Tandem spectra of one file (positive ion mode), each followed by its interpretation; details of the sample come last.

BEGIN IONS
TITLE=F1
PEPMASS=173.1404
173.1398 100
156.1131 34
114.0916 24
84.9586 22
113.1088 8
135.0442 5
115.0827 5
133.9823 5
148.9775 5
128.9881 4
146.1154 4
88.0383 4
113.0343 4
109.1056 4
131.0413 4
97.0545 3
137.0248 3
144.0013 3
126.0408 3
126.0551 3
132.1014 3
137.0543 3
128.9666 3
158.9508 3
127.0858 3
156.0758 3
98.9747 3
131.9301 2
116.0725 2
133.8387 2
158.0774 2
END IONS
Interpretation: Losses from the precursor: NH3 to 156.1131. Fragment formulas: 156.1131 C7H14N3O+, 114.0916 C6H12NO+. Tentatively Acetylagmatine, CC(=O)NCCCCNC(=N)N or a related isomer (C7H16N4O, [M+H]+). RT 0.6 min.

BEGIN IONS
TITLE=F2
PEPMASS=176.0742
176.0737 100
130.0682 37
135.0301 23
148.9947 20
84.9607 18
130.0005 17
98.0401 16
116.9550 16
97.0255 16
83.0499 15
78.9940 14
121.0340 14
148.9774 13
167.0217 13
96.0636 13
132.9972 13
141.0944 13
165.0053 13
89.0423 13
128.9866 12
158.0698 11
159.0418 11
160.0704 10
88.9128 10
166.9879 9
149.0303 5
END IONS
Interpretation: Losses from the precursor: CH2O2 to 130.0682. Best ion formula, uncertain: C7H14NO2S+. A better scan would help confirm this. Some main peaks are unassigned, so the spectrum may be mixed. RT 0.9 min.

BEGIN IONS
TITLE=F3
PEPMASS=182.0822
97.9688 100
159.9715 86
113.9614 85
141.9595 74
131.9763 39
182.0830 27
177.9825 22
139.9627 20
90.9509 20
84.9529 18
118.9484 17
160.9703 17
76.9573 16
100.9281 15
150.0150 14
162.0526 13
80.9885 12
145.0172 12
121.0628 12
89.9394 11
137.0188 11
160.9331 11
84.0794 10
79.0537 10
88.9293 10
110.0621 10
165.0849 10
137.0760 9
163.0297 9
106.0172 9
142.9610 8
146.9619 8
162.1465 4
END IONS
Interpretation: Best ion formula, uncertain: C9H12NO3+. This ion alone may not settle the call. Some main peaks are unassigned, so the spectrum may be mixed. RT 1.6 min.

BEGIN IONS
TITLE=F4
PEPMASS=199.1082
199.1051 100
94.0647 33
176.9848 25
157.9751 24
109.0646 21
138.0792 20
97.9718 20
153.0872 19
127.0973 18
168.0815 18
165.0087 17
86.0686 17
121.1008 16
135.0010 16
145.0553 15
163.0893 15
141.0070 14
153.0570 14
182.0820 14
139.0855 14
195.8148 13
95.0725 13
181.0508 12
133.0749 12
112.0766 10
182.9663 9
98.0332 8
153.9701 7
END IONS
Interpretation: Losses from the precursor: NH3 to 182.0820. Small ions: 121.1008 C9H13+, 112.0766 C6H10NO+, 94.0647 C6H8N+. No confident formula. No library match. RT 1.6 min.

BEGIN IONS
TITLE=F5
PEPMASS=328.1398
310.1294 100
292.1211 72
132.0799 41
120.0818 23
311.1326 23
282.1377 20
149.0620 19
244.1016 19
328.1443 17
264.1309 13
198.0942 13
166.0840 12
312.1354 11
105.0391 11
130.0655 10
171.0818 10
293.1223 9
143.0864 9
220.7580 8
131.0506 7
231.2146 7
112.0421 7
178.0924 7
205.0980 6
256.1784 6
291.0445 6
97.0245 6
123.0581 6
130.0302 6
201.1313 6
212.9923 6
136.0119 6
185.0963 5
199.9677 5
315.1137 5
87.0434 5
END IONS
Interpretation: Losses from the precursor: H2O to 310.1294. Peaks explained: 310.1294 C15H20NO6+, 185.0963 C13H13O+, 171.0818 C12H11O+, 143.0864 C11H11+, 130.0655 C9H8N+, 120.0818 C8H10N+. The ion is C15H22NO7+. RT 2.3 min.

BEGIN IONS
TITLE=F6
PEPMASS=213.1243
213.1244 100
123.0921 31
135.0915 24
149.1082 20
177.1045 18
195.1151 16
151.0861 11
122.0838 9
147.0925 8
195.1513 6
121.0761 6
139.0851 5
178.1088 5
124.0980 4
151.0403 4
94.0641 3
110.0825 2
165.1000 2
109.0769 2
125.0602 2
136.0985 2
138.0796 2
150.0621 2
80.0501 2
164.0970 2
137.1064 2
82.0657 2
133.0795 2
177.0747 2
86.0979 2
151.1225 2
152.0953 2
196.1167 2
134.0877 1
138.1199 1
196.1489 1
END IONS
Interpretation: Losses from the precursor: CH2O2 + H2O to 149.1082. The ion is C10H17N2O3+. A better scan would help confirm this. Confidence 0.95. RT 2.5 min.

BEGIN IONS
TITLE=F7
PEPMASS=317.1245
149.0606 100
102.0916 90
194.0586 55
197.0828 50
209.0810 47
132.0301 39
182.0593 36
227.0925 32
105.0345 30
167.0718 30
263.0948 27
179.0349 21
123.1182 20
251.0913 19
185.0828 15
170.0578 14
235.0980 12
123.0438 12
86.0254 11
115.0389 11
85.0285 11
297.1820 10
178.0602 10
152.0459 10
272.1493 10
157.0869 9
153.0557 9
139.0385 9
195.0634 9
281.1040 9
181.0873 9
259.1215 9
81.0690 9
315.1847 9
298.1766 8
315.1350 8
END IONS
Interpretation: Best ion formula, uncertain: C14H21O8+. Possibly formed in the source. RT 2.7 min.

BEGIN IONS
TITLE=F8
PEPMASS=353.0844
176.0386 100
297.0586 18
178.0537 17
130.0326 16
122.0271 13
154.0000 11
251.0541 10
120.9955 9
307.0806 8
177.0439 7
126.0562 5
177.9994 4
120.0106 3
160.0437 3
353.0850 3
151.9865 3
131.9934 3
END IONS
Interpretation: Main product ions: 297.0586 C9H17N2O5S2+, 178.0537 C6H12NO3S+, 176.0386 C6H10NO3S+. Likely CCC(=O)NC(CSSCC(NC(=O)CC)C(=O)O)C(=O)O (C12H20N2O6S2, [M+H]+). Likely class: Carboxylic acids and derivatives. Confidence 0.71. RT 2.7 min.
Candidates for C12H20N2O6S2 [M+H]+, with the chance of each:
0.71 CCC(=O)NC(CSSCC(NC(=O)CC)C(=O)O)C(=O)O
0.29 none of these

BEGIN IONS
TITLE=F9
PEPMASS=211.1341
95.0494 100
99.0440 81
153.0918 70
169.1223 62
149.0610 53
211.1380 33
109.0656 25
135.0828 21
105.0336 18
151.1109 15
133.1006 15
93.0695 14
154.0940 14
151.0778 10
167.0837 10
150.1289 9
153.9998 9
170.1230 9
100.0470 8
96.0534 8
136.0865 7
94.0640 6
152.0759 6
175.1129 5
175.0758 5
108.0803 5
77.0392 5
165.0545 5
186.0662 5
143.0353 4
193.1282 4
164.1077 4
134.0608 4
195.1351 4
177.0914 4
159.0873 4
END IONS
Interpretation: Losses from the precursor: C2H2O to 169.1223. Peaks explained: 99.0440 C5H7O2+, 95.0494 C6H7O+. C12H19O3+; most likely C12H18O3 as [M+H]+. No structure assigned. Confidence 0.90. RT 2.8 min.

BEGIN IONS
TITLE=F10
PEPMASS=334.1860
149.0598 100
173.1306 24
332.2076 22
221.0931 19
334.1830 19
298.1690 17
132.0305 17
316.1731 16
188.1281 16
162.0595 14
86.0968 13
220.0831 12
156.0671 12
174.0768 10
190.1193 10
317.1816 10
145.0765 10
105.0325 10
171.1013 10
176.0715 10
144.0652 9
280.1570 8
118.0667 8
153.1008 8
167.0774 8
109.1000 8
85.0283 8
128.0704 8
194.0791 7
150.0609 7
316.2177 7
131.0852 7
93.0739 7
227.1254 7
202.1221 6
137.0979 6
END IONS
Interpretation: Losses from the precursor: C6H10O4 to 188.1281. Small ions: 145.0765 C9H9N2+, 144.0652 C6H10NO3+, 131.0852 C10H11+, 86.0968 C5H12N+, 85.0283 C4H5O2+. No confident formula. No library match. RT 2.8 min.

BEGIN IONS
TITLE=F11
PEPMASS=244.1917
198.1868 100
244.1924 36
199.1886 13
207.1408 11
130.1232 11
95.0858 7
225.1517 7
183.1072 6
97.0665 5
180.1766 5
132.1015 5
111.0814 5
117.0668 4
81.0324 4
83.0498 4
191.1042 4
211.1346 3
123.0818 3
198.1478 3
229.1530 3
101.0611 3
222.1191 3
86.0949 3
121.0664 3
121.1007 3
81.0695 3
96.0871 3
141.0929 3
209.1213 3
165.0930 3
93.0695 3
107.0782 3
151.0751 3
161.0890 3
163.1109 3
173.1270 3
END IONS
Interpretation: Losses from the precursor: CH2O2 to 198.1868. Main product ions: 130.1232 C7H16NO+, 95.0858 C7H11+. C13H26NO3+; most likely C13H25NO3 as [M+H]+. No structure assigned. RT 2.9 min.

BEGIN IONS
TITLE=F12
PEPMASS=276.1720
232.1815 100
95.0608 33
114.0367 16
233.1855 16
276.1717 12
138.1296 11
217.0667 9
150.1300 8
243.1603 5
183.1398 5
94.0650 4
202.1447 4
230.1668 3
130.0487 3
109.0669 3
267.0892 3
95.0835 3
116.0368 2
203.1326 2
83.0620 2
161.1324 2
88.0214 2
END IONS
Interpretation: Losses from the precursor: CO2 to 232.1815. Best ion formula, uncertain: C15H22N3O2+. A better scan would help confirm this. Confidence 0.75. RT 3.0 min.

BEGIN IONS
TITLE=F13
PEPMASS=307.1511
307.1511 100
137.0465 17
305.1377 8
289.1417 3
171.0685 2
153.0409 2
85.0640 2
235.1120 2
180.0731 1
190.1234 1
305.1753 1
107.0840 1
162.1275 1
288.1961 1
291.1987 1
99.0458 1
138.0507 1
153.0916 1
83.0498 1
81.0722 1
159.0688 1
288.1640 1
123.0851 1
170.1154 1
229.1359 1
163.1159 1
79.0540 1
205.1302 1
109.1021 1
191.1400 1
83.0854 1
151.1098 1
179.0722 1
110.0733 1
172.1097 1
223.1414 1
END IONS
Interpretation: Best ion formula, uncertain: C15H24NaO5+. A better scan would help confirm this. RT 3.0 min.

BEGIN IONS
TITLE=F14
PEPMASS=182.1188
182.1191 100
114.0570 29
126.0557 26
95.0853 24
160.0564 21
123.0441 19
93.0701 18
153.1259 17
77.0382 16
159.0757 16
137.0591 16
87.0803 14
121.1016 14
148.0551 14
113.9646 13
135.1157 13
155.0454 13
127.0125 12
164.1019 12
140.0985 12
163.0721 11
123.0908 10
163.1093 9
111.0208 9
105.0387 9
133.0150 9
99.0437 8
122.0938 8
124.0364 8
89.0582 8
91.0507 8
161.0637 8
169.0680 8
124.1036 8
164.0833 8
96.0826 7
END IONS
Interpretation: Losses from the precursor: C4H8 to 126.0557, C3H9N to 123.0441, C5H8 to 114.0570. Fragments: 126.0557 C6H8NO2+, 95.0853 C7H11+. Best ion formula, uncertain: C10H16NO2+. RT 3.0 min.

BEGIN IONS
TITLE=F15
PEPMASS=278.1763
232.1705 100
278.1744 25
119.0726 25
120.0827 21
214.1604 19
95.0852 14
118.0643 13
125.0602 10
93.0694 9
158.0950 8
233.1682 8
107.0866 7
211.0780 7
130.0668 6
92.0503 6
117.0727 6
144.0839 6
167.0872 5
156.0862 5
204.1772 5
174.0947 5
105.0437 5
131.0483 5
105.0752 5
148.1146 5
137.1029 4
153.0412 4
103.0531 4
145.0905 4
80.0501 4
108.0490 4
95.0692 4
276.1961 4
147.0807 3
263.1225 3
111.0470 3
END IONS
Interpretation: Losses from the precursor: CH2O2 to 232.1705, CH2O2 + H2O to 214.1604. Formula candidates: C16H24NO3+ (47% of fragment height). The first would be C16H23NO3 as [M+H]+. If C16H24NO3+: fragment formulas: 232.1705 C15H22NO+, 214.1604 C15H20N+, 125.0602 C7H9O2+, 95.0852 C7H11+. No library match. RT 3.1 min.

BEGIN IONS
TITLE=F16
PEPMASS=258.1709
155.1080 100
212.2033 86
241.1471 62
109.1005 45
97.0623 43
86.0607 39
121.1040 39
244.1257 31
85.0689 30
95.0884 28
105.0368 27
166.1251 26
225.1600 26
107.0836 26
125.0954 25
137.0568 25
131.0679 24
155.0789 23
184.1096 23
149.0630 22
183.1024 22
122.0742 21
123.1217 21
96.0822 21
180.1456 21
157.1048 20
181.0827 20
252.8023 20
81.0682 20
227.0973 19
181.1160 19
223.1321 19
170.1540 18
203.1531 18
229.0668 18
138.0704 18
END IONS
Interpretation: Main product ions: 155.1080 C9H15O2+, 109.1005 C8H13+. Best ion formula, uncertain: C13H24NO4+. Some main peaks are unassigned, so the spectrum may be mixed. RT 3.1 min.

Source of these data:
Sample origin: Homo sapiens
Mass spectrometer: maXis
Material: stool
Clinical group: rotavirus vaccine non-responder
Extract: ethanol extraction
Recent antibiotic use: Never
Study: CMI - UVA Fecal Metabolomics 10.11.2018
